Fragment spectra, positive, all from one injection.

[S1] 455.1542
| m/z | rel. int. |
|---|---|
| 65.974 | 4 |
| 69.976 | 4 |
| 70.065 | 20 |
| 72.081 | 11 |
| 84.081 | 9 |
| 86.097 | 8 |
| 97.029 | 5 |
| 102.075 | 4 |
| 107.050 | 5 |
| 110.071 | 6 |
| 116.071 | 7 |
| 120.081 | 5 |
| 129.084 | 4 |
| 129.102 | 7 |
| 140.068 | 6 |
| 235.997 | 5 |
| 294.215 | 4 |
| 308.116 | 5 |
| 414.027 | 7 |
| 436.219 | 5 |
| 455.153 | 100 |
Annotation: By mass alone: 84.081 C5H10N+, 72.081 C4H10N+, 70.065 C4H8N+. Retention 90 s.

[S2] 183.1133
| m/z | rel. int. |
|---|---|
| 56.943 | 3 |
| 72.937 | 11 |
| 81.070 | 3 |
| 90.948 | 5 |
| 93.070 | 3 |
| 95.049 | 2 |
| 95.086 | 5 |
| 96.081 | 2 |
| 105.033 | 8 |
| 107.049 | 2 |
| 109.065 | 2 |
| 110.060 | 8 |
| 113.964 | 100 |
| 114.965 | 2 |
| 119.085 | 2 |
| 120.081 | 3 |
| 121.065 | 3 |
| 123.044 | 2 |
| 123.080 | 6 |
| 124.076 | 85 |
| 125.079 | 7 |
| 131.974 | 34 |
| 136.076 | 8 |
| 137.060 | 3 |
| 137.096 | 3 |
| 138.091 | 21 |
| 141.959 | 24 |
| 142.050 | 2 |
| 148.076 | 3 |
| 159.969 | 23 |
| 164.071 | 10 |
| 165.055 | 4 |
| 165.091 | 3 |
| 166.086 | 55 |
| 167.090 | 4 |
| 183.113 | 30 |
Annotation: Best ion formula, uncertain: C9H15N2O2+. The call may need more than this one scan. Some main peaks are unassigned, so the spectrum may be mixed. Retention 85 s.

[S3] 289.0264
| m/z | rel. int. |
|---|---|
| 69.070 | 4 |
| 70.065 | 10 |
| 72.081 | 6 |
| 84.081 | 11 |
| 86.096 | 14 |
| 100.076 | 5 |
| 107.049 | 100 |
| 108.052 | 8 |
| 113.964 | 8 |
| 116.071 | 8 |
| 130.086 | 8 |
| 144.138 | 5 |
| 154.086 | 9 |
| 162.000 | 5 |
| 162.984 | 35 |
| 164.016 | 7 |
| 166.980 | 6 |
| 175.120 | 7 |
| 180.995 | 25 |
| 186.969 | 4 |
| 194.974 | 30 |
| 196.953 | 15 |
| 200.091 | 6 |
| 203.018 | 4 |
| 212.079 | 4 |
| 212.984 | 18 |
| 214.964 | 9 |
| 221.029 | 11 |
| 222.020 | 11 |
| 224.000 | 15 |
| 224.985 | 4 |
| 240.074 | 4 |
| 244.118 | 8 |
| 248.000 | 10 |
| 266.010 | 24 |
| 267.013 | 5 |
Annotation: By mass alone: 86.096 C5H12N+, 84.081 C5H10N+, 70.065 C4H8N+. Retention 89 s.

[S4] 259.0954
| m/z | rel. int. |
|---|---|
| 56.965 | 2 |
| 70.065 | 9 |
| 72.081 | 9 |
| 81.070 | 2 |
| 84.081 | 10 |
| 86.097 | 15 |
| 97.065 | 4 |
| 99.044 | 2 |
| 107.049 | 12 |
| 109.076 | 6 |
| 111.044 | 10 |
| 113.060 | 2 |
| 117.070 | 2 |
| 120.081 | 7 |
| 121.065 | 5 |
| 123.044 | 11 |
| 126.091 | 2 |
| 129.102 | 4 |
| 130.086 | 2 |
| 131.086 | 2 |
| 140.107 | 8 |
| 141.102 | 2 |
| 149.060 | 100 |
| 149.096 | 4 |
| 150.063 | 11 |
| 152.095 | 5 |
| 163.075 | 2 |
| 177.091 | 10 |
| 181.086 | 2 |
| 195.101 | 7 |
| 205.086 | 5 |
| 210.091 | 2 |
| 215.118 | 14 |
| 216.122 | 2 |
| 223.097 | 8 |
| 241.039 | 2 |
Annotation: By mass alone: 86.097 C5H12N+, 84.081 C5H10N+, 72.081 C4H10N+. Retention 90 s.

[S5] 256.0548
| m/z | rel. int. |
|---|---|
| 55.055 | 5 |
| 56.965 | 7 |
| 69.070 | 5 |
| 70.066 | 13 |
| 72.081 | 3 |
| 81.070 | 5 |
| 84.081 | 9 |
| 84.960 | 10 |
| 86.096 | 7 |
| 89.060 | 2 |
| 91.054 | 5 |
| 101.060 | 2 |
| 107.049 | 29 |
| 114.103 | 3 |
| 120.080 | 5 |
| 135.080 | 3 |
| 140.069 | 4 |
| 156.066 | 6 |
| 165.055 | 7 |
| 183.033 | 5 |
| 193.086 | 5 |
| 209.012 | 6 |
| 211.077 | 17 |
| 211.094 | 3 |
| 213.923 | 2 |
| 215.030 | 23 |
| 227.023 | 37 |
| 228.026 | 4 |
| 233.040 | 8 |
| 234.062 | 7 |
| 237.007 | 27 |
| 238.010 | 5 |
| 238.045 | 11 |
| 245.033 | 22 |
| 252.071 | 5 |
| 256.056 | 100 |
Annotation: Losses from the precursor: H2O to 238.045. By mass alone: 55.055 C4H7+. Retention 88 s.

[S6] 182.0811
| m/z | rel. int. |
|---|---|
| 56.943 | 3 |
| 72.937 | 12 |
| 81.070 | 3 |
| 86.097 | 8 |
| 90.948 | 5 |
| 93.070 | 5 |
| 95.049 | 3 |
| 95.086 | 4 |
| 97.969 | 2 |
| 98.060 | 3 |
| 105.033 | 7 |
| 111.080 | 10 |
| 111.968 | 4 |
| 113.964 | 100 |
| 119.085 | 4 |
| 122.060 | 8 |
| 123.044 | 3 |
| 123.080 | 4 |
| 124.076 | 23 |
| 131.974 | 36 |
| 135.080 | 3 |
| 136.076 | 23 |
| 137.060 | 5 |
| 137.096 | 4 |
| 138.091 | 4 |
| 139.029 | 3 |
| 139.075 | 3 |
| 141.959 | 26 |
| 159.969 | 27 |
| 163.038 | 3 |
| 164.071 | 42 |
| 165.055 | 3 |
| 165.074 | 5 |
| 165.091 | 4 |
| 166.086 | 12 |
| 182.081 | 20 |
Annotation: Likely formula C9H11NO3 ([M+H]+, ion C9H12NO3+). Some main peaks are unassigned, so the spectrum may be mixed. Retention 90 s.

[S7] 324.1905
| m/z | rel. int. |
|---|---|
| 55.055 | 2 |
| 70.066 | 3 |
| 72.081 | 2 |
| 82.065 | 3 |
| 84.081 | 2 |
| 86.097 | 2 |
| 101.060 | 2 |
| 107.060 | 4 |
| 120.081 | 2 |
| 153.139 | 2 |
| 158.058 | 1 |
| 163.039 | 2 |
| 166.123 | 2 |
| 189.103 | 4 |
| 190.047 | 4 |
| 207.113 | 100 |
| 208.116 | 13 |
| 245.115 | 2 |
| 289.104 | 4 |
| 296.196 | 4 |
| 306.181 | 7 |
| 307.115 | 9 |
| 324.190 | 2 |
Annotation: Best ion formula, uncertain: C16H26N3O4+. (p = 0.79). Retention 90 s.

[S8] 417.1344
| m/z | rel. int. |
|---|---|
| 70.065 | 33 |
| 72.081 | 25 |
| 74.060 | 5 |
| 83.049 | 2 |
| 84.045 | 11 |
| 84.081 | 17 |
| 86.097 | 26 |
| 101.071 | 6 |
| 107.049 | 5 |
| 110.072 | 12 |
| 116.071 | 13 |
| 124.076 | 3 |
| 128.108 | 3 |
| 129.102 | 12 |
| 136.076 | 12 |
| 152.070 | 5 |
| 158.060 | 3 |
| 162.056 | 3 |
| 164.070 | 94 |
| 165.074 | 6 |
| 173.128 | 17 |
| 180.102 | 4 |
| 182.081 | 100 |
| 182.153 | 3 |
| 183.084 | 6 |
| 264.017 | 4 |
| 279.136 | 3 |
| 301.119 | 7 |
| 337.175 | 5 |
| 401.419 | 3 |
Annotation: By mass alone: 86.097 C5H12N+, 72.081 C4H10N+, 70.065 C4H8N+. Retention 90 s.

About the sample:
Species: Rattus norvegicus
Mass spectrometer: Q Exactive
Material: feces
Project: ONR RatStudy
Accession: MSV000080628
